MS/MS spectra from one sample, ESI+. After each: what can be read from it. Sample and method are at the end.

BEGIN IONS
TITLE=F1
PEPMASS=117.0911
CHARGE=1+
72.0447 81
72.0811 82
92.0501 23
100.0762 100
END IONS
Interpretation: Likely formula C6H12O2 ([M+H]+, ion C6H13O2+). Some main peaks are unassigned, so the spectrum may be mixed. Retention time: 7.0 min. CE 35.

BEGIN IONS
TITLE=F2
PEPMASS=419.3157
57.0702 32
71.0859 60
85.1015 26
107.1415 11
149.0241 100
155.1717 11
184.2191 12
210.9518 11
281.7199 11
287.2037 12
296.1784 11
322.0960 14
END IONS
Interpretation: Ranked ion formulas (unconfirmed): C26H43O4+, score 0.65. The first would be C26H42O4 as [M+H]+. Assuming C26H43O4+: assigned ions: 149.0241 C8H5O3+, 85.1015 C6H13+, 71.0859 C5H11+, 57.0702 C4H9+. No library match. Retention time: 7.0 min. CE 35.

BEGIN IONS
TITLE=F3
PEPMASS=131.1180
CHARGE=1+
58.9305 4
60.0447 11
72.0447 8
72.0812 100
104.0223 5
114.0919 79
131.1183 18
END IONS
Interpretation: [M+H]+ of C6H14N2O, probably N-acetylputrescine, CC(=O)NCCCCN. Class: Carboximidic acids and derivatives. (p = 0.83). Retention time: 7.0 min. CE 35.
Possible structures for C6H14N2O [M+H]+ (probability): N-acetylputrescine, CC(=O)NCCCCN (83%) | something else (17%)
Peak formulas, by exact mass: 131.1183 C6H15N2O+ precursor | 114.0919 C6H12NO+ (NH3 lost) | 72.0812 C4H10N+ (piece *CCCCN) | 72.0447 C3H6NO+ (C3H9N lost) | 60.0447 C2H6NO+ (C4H9N lost)

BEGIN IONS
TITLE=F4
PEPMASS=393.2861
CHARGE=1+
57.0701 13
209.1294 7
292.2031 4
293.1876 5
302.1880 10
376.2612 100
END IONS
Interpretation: Tentatively CC(C)(C)C(=O)Nc1cc(NC(=O)C(C)(C)C)cc(NC(=O)C(C)(C)C)c1 or a related isomer (C21H33N3O3, [M+NH4]+). (p = 0.51). Retention time: 7.0 min. CE 35.
Possible structures for C21H33N3O3 [M+NH4]+ (probability): CC(C)(C)C(=O)Nc1cc(NC(=O)C(C)(C)C)cc(NC(=O)C(C)(C)C)c1 (36%) | something else (64%)
Peak formulas, by exact mass: 376.2612 C21H34N3O3+ (NH3 lost) | 302.1880 C19H26O3+• | 293.1876 C16H25N2O3+ | 292.2031 C16H26N3O2+ | 209.1294 C11H17N2O2+ | 57.0701 C4H9+

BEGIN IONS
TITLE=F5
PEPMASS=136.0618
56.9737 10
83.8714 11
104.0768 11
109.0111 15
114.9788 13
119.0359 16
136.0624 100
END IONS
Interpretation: The ion is C5H6N5+. Retention time: 7.0 min. CE 35.

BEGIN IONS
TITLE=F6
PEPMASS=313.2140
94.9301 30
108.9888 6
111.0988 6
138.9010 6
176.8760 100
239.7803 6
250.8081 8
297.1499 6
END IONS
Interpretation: Tentative composition C16H34KO3+. Another ion of the same compound would help confirm this. Some main peaks are unassigned, so the spectrum may be mixed. Retention time: 7.0 min. CE 35.

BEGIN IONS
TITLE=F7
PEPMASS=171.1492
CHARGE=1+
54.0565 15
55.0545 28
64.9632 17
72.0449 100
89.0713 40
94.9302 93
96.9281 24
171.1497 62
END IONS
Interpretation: Likely formula C9H18N2O ([M+H]+, ion C9H19N2O+). This scan alone may not settle the call. (p = 0.72). Retention time: 7.0 min. CE 35.
Possible structures for C9H18N2O [M+H]+ (probability): 3-Cyclohexyl-1,1-dimethylurea, CN(C)C(=O)NC1CCCCC1 (34%) | something else (66%)
Peak formulas, by exact mass: 171.1497 C9H19N2O+ precursor | 89.0713 C3H9N2O+ (C6H10 lost) | 72.0449 C3H6NO+ (C6H13N lost) | 55.0545 C4H7+

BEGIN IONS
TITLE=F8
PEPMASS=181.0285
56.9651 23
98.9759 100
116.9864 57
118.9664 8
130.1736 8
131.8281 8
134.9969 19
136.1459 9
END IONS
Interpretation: Reads as inorganic or metal-containing ion. (p = 0.80). Retention time: 7.0 min. CE 35.

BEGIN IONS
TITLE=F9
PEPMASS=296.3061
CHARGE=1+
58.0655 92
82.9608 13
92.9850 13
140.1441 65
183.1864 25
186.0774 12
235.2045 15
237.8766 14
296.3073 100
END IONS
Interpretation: Tentative composition C18H38N3+. (p = 0.68). Retention time: 7.0 min. CE 35.
Peak formulas, by exact mass: 296.3073 C18H38N3+ precursor | 183.1864 C11H23N2+ | 140.1441 C9H18N+ | 58.0655 C3H8N+

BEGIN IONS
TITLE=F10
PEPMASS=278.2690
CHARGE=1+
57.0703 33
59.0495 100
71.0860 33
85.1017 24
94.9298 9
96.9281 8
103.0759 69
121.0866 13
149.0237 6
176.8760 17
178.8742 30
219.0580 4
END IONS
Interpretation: Tentatively 1-[2-(2-methoxyethoxy)ethoxy]decane, CCCCCCCCCCOCCOCCOC or a related isomer (C15H32O3, [M+NH4]+). (p = 0.51). Retention time: 7.1 min. CE 35.
Possible structures for C15H32O3 [M+NH4]+ (probability): 1-[2-(2-methoxyethoxy)ethoxy]decane, CCCCCCCCCCOCCOCCOC (51%) | 2-(1-decoxypropan-2-yloxy)ethanol, CCCCCCCCCCOCC(C)OCCO (4%) | something else (45%)
Peak formulas, by exact mass: 121.0866 C5H13O3+ | 103.0759 C5H11O2+ | 85.1017 C6H13+ | 71.0860 C5H11+ | 59.0495 C3H7O+ | 57.0703 C4H9+

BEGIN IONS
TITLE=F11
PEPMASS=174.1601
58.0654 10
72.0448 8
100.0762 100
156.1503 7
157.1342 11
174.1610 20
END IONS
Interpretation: Tentatively N-[3-(3-aminopropylamino)propyl]acetamide, CC(=O)NCCCNCCCN or a related isomer (C8H19N3O, [M+H]+). (p = 0.52). Retention time: 7.1 min. CE 35.
Possible structures for C8H19N3O [M+H]+ (probability): N-[3-(3-aminopropylamino)propyl]acetamide, CC(=O)NCCCNCCCN (38%) | something else (62%)
Peak formulas, by exact mass: 174.1610 C8H20N3O+ precursor | 157.1342 C8H17N2O+ (NH3 lost) | 156.1503 C8H18N3+ (H2O lost) | 100.0762 C5H10NO+ (C3H10N2 lost) | 72.0448 C3H6NO+ | 58.0654 C3H8N+

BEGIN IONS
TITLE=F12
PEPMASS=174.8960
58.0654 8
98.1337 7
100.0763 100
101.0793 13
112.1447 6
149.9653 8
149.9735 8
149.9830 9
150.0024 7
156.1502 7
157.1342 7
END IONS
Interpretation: Formula: undetermined. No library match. The spectrum may be mixed. Retention time: 7.1 min. CE 35.

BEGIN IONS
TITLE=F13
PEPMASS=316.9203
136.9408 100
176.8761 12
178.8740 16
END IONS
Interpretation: Reads as inorganic or metal-containing ion. (p = 0.80). Retention time: 7.1 min. CE 35.

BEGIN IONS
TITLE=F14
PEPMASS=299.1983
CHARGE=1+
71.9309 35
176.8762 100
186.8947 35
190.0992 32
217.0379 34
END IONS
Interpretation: The ion is C15H32KO3+. Another ion of the same compound would help confirm this. Some main peaks are unassigned, so the spectrum may be mixed. Retention time: 7.1 min. CE 35.

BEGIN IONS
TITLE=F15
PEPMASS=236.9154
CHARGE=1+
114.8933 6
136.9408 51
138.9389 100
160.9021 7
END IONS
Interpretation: Reads as inorganic or metal-containing ion. (p = 0.80). Retention time: 7.2 min. CE 35.

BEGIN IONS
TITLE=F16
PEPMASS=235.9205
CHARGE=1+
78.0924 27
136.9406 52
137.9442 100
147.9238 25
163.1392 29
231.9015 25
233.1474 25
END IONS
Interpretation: Reads as inorganic or metal-containing ion. (p = 0.65). Retention time: 7.2 min. CE 35.

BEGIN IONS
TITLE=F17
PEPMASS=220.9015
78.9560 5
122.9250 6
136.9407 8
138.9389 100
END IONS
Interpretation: Probably not a sample metabolite as such: salt cluster ion, CH4O6PK2+. This scan alone may not settle the call. (p = 0.93) The spectrum may be mixed. Retention time: 7.2 min. CE 35.

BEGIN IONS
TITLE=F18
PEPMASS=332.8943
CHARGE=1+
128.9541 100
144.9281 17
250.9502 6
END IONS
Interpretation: Reads as inorganic or metal-containing ion. (p = 0.80) The spectrum may be mixed. Retention time: 7.2 min. CE 35.

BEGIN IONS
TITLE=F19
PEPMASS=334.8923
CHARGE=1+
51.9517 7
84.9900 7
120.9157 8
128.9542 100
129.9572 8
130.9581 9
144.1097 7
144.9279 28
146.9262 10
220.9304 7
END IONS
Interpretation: Reads as inorganic or metal-containing ion. (p = 0.80) The spectrum may be mixed. Retention time: 7.2 min. CE 35.

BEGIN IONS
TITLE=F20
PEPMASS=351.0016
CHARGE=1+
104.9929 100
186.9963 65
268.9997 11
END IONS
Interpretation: Probably not a sample metabolite as such: salt cluster ion, C8H12O8Na5+. (p = 0.97). Retention time: 7.2 min. CE 35.

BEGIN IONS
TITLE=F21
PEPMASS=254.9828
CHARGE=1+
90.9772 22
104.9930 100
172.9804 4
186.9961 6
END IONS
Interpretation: Probably not a sample metabolite as such: salt cluster ion, C5H7O6Na4+. (p = 0.97). Retention time: 7.2 min. CE 35.

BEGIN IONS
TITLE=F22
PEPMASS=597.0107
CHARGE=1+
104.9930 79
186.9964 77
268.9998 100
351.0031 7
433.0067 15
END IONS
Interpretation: Probably not a sample metabolite as such: salt cluster ion, C14H21O14Na8+. (p = 0.94). Retention time: 7.3 min. CE 35.

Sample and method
Species: Vibrio cholerae
MS platform: Thermo Fusion Orbitrap
Study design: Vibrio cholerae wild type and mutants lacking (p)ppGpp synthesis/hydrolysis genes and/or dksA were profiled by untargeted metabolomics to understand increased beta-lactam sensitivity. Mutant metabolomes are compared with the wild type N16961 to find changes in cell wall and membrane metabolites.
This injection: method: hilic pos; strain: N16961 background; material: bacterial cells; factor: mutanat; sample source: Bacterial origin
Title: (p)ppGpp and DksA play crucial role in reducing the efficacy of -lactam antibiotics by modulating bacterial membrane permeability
